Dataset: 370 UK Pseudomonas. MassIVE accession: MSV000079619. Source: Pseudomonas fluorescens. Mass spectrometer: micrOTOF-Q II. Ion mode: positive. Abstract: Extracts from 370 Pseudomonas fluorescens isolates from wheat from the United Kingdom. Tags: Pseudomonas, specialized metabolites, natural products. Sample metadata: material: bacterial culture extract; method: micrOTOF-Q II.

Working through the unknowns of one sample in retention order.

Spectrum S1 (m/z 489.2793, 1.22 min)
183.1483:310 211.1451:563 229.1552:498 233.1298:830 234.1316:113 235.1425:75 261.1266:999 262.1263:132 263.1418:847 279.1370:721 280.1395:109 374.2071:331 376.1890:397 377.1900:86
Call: Candidate ion formulas, none certain: C27H41N2O4S+ (100% of fragment height).

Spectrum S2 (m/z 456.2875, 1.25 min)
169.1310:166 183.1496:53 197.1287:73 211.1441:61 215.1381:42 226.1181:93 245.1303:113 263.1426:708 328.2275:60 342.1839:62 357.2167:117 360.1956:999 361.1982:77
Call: Tentative composition C21H38N5O6+. The call may need more than this one scan.

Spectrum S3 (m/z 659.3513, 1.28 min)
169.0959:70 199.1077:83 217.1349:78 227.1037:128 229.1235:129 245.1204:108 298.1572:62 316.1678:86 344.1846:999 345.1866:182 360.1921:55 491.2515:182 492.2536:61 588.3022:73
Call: Candidate ion formulas, none certain: C40H48N2NaO5+ (97% of fragment height).

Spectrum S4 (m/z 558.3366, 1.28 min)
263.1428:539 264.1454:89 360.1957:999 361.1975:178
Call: [M+H]+ of C29H43N5O6; a weak lead is CC(C)C(N)C(=O)NC(C(=O)N1CCCC1C(=O)N1CCCC1C(=O)NC(Cc1ccccc1)C(=O)O)C(C)C or something close to it.
Possible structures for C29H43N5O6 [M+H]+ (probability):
  68% CC(C)C(N)C(=O)NC(C(=O)N1CCCC1C(=O)N1CCCC1C(=O)NC(Cc1ccccc1)C(=O)O)C(C)C
  32% none of these

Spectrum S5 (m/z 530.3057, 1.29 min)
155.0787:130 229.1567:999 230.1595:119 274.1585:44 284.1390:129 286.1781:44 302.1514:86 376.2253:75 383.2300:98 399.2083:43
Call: Assigned ions: 302.1514 C16H20N3O3+, 284.1390 C16H18N3O2+, 274.1585 C20H20N+. [M+H]+ of C27H39N5O6; a weak lead is CCC(C)C(NC(=O)C1CCCN1C(=O)CNC(=O)C1CCCN1C(=O)C(N)Cc1ccccc1)C(=O)O or something close to it.
Possible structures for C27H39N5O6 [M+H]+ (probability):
  36% CCC(C)C(NC(=O)C1CCCN1C(=O)CNC(=O)C1CCCN1C(=O)C(N)Cc1ccccc1)C(=O)O
  8% CC(C)CC(NC(=O)C1CCCN1C(=O)CNC(=O)C1CCCN1C(=O)C(N)Cc1ccccc1)C(=O)O (in silico)
  4% CCC(C)C(NC(=O)C1CCCN1C(=O)C(Cc1ccccc1)NC(=O)C1CCCN1C(=O)CN)C(=O)O
  52% none of these

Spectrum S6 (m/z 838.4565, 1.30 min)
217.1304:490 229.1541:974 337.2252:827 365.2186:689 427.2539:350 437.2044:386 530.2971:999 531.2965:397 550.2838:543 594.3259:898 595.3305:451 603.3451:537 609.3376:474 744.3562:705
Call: Ion C41H60N9O10+, likely [M+H]+ of C41H59N9O10; structure open. This scan alone may not settle the call.
Possible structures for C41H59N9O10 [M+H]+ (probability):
  37% CCC(C)C(NC(=O)C1CCCN1C(=O)CNC(=O)C1CCCN1C(=O)C(Cc1ccccc1)NC(=O)C1CCCN1)C(=O)N1CCCC1C(=O)NC(CC(N)=O)C(=O)O
  3% CC(C)CC(NC(=O)C1CCCN1C(=O)CNC(=O)C1CCCN1C(=O)C(Cc1ccccc1)NC(=O)C1CCCN1)C(=O)N1CCCC1C(=O)NC(CC(N)=O)C(=O)O (in silico)
  60% none of these

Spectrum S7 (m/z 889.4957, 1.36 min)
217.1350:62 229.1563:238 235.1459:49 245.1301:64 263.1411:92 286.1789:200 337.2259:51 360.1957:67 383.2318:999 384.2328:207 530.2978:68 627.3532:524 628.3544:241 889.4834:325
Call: Ion C46H65N8O10+, likely [M+H]+ of C46H64N8O10; structure open.
Possible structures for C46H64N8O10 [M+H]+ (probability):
  17% CCC(C)C(NC(=O)C1CCCN1C(=O)CNC(=O)C1CCCN1C(=O)C(Cc1ccccc1)NC(=O)C1CCCN1C(=O)C(Cc1ccc(O)cc1)NC(=O)C(N)C(C)C)C(=O)O
  83% none of these

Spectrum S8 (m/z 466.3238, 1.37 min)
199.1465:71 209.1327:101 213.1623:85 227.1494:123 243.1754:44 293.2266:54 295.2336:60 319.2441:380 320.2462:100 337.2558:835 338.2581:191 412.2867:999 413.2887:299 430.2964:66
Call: Fragment formulas: 412.2867 C26H38NO3+, 319.2441 C24H31+, 209.1327 C16H17+. [M+H]+ of C26H43NO6; best candidate, uncertain: glycocholic acid, CC(CCC(=O)NCC(=O)O)C1CCC2C3C(O)CC4CC(O)CCC4(C)C3CC(O)C12C. Class: Steroids and steroid derivatives.
Possible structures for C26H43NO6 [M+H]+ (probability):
  57% glycocholic acid, CC(CCC(=O)NCC(=O)O)C1CCC2C3C(O)CC4CC(O)CCC4(C)C3CC(O)C12C
  6% CC(CCC(=O)NCC(=O)O)C1CCC2C3(O)CCC4CC(O)CCC4(C)C3CC(O)C12C
  37% none of these

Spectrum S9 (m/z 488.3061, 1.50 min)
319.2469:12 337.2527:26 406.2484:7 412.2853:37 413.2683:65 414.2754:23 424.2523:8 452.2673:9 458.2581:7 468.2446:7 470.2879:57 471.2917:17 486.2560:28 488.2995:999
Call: Fragment formulas: 470.2879 C26H41NNaO5+, 319.2469 C17H35O5+. [M+Na]+ of C26H43NO6; best candidate, uncertain: glycocholic acid, CC(CCC(=O)NCC(=O)O)C1CCC2C3C(O)CC4CC(O)CCC4(C)C3CC(O)C12C.
Possible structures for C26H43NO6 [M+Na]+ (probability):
  61% glycocholic acid, CC(CCC(=O)NCC(=O)O)C1CCC2C3C(O)CC4CC(O)CCC4(C)C3CC(O)C12C
  4% CC(CCC(=O)NCC(=O)O)C1CCC2C3(O)CCC4CC(O)CCC4(C)C3CC(O)C12C
  35% none of these

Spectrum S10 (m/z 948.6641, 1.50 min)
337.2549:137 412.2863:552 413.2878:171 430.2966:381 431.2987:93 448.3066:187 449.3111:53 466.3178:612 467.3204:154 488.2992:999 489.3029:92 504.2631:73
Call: [2M+NH4]+ of C26H43NO6; a weak lead is glycocholic acid, CC(CCC(=O)NCC(=O)O)C1CCC2C3C(O)CC4CC(O)CCC4(C)C3CC(O)C12C or something close to it. This ion alone may not settle the call.

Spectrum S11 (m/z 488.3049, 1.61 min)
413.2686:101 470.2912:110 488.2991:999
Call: Neutral losses: H2O to 470.2912, C2H5NO2 to 413.2686. [M+Na]+ of C26H43NO6; best candidate, uncertain: glycocholic acid, CC(CCC(=O)NCC(=O)O)C1CCC2C3C(O)CC4CC(O)CCC4(C)C3CC(O)C12C. This ion alone may not settle the call.

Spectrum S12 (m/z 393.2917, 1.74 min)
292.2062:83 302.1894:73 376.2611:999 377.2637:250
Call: Neutral losses: NH3 to 376.2611. [M+NH4]+ of C21H33N3O3; best candidate, uncertain: CC(C)(C)C(=O)Nc1cc(NC(=O)C(C)(C)C)cc(NC(=O)C(C)(C)C)c1.
Possible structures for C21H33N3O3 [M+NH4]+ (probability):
  66% CC(C)(C)C(=O)Nc1cc(NC(=O)C(C)(C)C)cc(NC(=O)C(C)(C)C)c1
  5% N-[3,5-bis(2-methylbutanoylamino)phenyl]-2-methylbutanamide, CCC(C)C(=O)Nc1cc(NC(=O)C(C)CC)cc(NC(=O)C(C)CC)c1
  29% none of these

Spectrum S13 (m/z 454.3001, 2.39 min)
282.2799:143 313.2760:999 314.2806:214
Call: Probably LPE 16:0, C21H44NO7P, as [M+H]+.

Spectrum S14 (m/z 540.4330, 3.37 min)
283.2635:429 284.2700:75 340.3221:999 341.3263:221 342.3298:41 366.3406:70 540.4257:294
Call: Peaks explained: 340.3221 C21H42NO2+, 283.2635 C18H35O2+. Ion C31H58NO6+, likely [M+H]+ of C31H57NO6; structure open.
Possible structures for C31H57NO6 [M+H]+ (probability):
  23% CCCCCCCCCCCCCCCC(=O)OCCN1C(C)(C)CC(OC(=O)CCC(=O)O)CC1(C)C (in silico)
  77% none of these

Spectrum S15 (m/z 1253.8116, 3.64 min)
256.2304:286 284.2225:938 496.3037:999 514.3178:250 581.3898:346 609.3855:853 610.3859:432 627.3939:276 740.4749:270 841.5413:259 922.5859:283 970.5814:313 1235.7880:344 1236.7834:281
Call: Neutral losses: NH3 to 1236.7834, H2O to 1235.7880.

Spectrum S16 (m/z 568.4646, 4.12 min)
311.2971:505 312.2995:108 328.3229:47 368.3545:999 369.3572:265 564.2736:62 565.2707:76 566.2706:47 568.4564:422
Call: Ion C33H62NO6+, likely [M+H]+ of C33H61NO6; structure open.
Possible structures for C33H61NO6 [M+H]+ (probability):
  22% CCCCCCCCCCCCCCCCCC(=O)OCCN1C(C)(C)CC(OC(=O)CCC(=O)O)CC1(C)C (in silico)
  78% none of these

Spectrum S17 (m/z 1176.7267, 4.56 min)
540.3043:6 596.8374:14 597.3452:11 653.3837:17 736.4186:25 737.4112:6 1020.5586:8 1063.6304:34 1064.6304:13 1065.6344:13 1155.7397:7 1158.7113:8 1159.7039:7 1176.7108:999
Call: Neutral losses: NH3 to 1159.7039, H2O to 1158.7113.

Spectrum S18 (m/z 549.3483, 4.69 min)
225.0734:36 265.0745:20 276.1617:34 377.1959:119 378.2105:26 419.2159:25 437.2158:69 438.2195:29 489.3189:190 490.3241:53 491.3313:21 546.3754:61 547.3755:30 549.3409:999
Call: Peaks explained: 437.2158 C21H34NaO8+, 377.1959 C19H30NaO6+. Tentative composition C29H50NaO8+.

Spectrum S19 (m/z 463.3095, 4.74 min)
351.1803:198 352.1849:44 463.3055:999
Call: Tentative composition C25H44NaO6+. This scan alone may not settle the call.

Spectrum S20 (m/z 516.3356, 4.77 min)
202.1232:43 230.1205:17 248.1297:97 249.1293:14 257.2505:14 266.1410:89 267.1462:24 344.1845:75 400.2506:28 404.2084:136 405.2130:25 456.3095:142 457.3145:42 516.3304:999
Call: Neutral losses: C2H4O2 to 456.3095. Fragment formulas: 404.2084 C20H31NNaO6+, 248.1297 C14H18NO3+. Ion C28H47NNaO6+, likely [M+Na]+ of C28H47NO6; structure open.

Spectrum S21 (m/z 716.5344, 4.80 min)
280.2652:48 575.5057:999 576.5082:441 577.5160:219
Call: Candidate ion formulas, none certain: C39H74NO10+ (91% of fragment height).

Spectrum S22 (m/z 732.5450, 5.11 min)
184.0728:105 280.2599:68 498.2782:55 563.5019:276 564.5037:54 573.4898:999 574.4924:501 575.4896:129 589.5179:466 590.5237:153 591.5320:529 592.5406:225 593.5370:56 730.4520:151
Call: Candidate ion formulas, none certain: C43H74NO8+ (80% of fragment height).

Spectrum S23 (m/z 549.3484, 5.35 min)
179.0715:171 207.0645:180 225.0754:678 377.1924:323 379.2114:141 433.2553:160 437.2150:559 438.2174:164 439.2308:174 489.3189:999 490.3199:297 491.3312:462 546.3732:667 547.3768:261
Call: Peaks explained: 437.2150 C21H34NaO8+, 377.1924 C19H30NaO6+, 179.0715 C10H11O3+. Tentative composition C29H50NaO8+.

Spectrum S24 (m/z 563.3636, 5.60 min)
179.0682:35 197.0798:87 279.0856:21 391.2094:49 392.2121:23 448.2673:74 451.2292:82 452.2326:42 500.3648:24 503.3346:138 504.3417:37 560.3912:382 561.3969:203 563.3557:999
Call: Ion C30H52NaO8+, likely [M+Na]+ of C30H52O8; structure open.

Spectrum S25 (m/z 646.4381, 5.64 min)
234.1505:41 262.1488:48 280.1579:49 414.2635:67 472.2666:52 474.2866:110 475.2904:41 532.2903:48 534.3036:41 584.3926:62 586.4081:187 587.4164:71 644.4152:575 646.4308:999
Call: Tentative composition C35H61NNaO8+. This scan alone may not settle the call.

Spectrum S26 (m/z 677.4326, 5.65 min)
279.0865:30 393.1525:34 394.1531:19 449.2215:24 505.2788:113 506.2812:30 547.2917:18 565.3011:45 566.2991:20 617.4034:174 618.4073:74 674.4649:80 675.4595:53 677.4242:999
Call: Tentative composition C36H62NaO10+.

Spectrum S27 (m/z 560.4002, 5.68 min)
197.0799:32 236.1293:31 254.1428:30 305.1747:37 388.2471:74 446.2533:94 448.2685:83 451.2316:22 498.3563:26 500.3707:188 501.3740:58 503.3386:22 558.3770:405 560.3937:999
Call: Tentative composition C31H55NNaO6+. This scan alone may not settle the call.

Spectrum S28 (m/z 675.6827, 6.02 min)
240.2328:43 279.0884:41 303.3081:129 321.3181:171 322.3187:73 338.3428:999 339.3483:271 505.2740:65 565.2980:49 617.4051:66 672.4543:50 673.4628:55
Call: Tentatively the lipid FA 22:1 amide (C22H43NO, [2M+H]+). This ion alone may not settle the call.

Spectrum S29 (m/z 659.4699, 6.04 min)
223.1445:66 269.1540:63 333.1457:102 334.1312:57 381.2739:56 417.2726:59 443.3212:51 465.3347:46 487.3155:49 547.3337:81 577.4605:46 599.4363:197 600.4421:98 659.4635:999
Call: Peaks explained: 547.3337 C28H48N2NaO7+, 487.3155 C26H44N2NaO5+. Ion C36H64N2NaO7+, likely [M+Na]+ of C36H64N2O7; structure open.
